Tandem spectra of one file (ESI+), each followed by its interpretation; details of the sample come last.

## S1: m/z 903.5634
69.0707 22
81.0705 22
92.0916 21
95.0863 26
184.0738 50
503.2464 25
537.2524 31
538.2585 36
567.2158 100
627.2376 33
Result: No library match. Formula: undetermined. Fragments with one fitting formula: 95.0863 C7H11+, 81.0705 C6H9+, 69.0707 C5H9+. Eluted at 21.6 min.

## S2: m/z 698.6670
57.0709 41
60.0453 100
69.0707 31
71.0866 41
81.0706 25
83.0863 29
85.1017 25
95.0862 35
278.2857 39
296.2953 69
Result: Likely the lipid Cer 43:0;O4 (C43H87NO5, [M+H]+). Confidence 0.85. Eluted at 21.6 min.
Assigned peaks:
  57.0709 C4H9+
  60.0453 C2H6NO+
  69.0707 C5H9+
  71.0866 C5H11+
  81.0706 C6H9+
  83.0863 C6H11+
  85.1017 C6H13+
  95.0862 C7H11+
  278.2857 C19H36N+
  296.2953 C19H38NO+

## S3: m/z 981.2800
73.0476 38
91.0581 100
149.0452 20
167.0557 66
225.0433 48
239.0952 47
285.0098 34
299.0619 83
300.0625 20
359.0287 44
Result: Likely siloxane background ion. Confidence 0.95. Eluted at 21.6 min.

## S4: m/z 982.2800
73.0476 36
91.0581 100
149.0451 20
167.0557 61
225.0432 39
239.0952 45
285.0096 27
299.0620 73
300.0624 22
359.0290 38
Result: Likely siloxane background ion. Confidence 0.95. Eluted at 21.6 min.

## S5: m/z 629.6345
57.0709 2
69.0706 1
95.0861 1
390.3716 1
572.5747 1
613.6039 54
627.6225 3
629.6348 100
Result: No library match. Formula candidates: C42H81N2O+ 0.66. If right, neutral C42H80N2O, [M+H]+. Under C42H81N2O+: fragment formulas: 613.6039 C41H77N2O+, 57.0709 C4H9+. Eluted at 21.6 min.

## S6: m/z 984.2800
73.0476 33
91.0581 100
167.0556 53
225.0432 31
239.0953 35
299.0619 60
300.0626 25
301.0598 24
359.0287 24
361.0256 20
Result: Likely siloxane background ion. Confidence 0.95. Eluted at 21.6 min.

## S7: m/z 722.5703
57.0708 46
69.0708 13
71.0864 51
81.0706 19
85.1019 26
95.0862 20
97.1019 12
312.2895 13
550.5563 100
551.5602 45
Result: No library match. Formula: undetermined. Fragments with one fitting formula: 97.1019 C7H13+, 95.0862 C7H11+, 85.1019 C6H13+, 81.0706 C6H9+, 71.0864 C5H11+, 69.0708 C5H9+. Eluted at 21.6 min.

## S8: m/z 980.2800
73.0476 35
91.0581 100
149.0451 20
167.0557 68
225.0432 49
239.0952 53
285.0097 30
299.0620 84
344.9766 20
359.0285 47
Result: Likely siloxane background ion. Confidence 0.95. Eluted at 21.6 min.

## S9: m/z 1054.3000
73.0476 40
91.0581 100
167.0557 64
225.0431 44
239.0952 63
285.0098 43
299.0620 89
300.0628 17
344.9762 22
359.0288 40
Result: Likely siloxane background ion. Confidence 0.95. Eluted at 21.6 min.

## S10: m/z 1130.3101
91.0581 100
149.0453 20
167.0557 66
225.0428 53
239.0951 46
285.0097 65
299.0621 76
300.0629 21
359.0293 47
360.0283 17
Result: Likely siloxane background ion. Confidence 0.95. Eluted at 21.7 min.

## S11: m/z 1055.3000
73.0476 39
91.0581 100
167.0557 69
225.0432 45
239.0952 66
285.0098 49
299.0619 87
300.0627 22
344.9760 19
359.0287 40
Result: Likely siloxane background ion. Confidence 0.95. Eluted at 21.7 min.

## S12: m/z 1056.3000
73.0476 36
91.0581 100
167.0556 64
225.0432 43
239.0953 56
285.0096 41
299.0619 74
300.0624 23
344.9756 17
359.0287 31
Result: Likely siloxane background ion. Confidence 0.95. Eluted at 21.7 min.

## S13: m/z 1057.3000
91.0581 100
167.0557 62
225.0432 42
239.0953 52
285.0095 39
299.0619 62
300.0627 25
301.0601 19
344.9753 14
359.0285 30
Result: Likely siloxane background ion. Confidence 0.95. Eluted at 21.7 min.

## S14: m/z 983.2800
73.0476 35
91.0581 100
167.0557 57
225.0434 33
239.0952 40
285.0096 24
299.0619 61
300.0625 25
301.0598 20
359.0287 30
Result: Likely siloxane background ion. Confidence 0.95. Eluted at 21.7 min.

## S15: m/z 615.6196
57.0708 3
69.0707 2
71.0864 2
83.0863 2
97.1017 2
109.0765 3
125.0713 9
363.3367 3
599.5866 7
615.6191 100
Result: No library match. Formula: undetermined. Fragments with one fitting formula: 125.0713 C6H9N2O+, 109.0765 C6H9N2+, 97.1017 C7H13+, 83.0863 C6H11+, 71.0864 C5H11+, 69.0707 C5H9+. Eluted at 21.7 min.

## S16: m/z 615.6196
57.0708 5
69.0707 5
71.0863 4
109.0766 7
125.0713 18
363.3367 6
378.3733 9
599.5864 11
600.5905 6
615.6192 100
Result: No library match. Formula: undetermined. Fragments with one fitting formula: 125.0713 C6H9N2O+, 109.0766 C6H9N2+, 71.0863 C5H11+, 69.0707 C5H9+, 57.0708 C4H9+. Eluted at 21.7 min.

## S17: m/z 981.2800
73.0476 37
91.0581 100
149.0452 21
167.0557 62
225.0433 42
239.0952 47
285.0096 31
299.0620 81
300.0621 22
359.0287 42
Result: Likely siloxane background ion. Confidence 0.95. Eluted at 21.7 min.

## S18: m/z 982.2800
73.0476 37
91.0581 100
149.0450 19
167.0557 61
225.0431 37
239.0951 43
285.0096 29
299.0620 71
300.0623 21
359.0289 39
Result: Likely siloxane background ion. Confidence 0.95. Eluted at 21.7 min.

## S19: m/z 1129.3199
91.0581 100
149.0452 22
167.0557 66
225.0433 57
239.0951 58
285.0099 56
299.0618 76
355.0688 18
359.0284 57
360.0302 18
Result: Likely siloxane background ion. Confidence 0.95. Eluted at 21.7 min.

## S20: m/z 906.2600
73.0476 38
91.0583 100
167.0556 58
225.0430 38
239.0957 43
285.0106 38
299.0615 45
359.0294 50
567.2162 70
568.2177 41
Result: Likely siloxane background ion. Confidence 0.95. Eluted at 21.7 min.

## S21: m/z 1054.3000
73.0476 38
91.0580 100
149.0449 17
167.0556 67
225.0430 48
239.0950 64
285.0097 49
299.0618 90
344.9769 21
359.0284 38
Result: Likely siloxane background ion. Confidence 0.95. Eluted at 21.7 min.

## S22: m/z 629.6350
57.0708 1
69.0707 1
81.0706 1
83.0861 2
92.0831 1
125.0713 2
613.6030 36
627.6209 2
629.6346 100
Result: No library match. Formula candidates: C42H81N2O+ 0.61. If right, neutral C42H80N2O, [M+H]+. Under C42H81N2O+: fragments: 613.6030 C41H77N2O+, 125.0713 C6H9N2O+, 83.0861 C6H11+. Eluted at 21.8 min.

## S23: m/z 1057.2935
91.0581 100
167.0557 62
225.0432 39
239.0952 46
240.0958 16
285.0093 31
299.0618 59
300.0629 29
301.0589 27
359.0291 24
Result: Likely siloxane background ion. Confidence 0.95. Eluted at 21.8 min.

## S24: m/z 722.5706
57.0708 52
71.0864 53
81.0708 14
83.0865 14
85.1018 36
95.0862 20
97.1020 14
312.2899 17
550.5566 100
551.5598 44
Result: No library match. Formula candidates: C39H81NO8P+ 0.65. If right, neutral C39H80NO8P, [M+H]+. Under C39H81NO8P+: fragments: 550.5566 C36H72NO2+, 312.2899 C19H38NO2+, 97.1020 C7H13+, 95.0862 C7H11+, 85.1018 C6H13+, 83.0865 C6H11+, 81.0708 C6H9+, 71.0864 C5H11+, 57.0708 C4H9+. Eluted at 21.8 min.

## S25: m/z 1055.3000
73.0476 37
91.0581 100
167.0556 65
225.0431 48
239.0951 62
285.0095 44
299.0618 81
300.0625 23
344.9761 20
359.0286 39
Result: Likely siloxane background ion. Confidence 0.95. Eluted at 21.8 min.

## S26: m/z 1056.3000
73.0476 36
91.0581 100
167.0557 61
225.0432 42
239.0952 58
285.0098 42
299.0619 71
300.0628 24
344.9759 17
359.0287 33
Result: Likely siloxane background ion. Confidence 0.95. Eluted at 21.8 min.

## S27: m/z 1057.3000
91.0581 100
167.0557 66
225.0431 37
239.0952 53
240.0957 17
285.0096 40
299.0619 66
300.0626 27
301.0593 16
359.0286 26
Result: Likely siloxane background ion. Confidence 0.95. Eluted at 21.8 min.

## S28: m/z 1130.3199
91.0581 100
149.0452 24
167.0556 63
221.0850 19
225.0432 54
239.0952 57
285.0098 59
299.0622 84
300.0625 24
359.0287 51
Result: Likely siloxane background ion. Confidence 0.95. Eluted at 21.8 min.

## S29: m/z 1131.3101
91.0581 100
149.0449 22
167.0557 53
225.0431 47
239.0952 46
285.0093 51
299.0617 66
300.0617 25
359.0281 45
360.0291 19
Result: Likely siloxane background ion. Confidence 0.95. Eluted at 21.8 min.

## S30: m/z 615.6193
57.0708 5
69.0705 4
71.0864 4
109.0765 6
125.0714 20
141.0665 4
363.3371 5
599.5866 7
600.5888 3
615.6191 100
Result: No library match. Formula: undetermined. Fragments with one fitting formula: 141.0665 C6H9N2O2+, 125.0714 C6H9N2O+, 109.0765 C6H9N2+, 71.0864 C5H11+, 69.0705 C5H9+, 57.0708 C4H9+. Eluted at 21.8 min.

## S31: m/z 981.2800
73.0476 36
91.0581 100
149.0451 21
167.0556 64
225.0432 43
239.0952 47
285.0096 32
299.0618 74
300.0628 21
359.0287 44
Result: Likely siloxane background ion. Confidence 0.95. Eluted at 21.8 min.

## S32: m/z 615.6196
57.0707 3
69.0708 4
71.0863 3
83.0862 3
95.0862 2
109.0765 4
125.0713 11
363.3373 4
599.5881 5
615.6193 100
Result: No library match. Formula candidates: C41H79N2O+ 0.27. Fragments with one fitting formula: 125.0713 C6H9N2O+, 109.0765 C6H9N2+, 95.0862 C7H11+, 83.0862 C6H11+, 71.0863 C5H11+, 69.0708 C5H9+, 57.0707 C4H9+. Eluted at 21.8 min.

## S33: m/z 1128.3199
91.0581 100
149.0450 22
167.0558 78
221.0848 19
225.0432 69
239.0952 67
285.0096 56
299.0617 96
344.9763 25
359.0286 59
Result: Likely siloxane background ion. Confidence 0.95. Eluted at 21.8 min.

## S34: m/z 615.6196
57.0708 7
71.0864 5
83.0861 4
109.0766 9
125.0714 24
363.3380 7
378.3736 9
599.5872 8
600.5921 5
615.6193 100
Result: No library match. Formula candidates: C41H79N2O+ 0.27. Fragments with one fitting formula: 125.0714 C6H9N2O+, 109.0766 C6H9N2+, 83.0861 C6H11+, 71.0864 C5H11+, 57.0708 C4H9+. Eluted at 21.8 min.

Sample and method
Organism: Theonella swinhoei
MS platform: Q Exactive
Preparation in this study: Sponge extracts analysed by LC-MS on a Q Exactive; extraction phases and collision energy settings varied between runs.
Extract: 3-phase extraction
Title: Theonella swinhoei (white chemotype)
Accession: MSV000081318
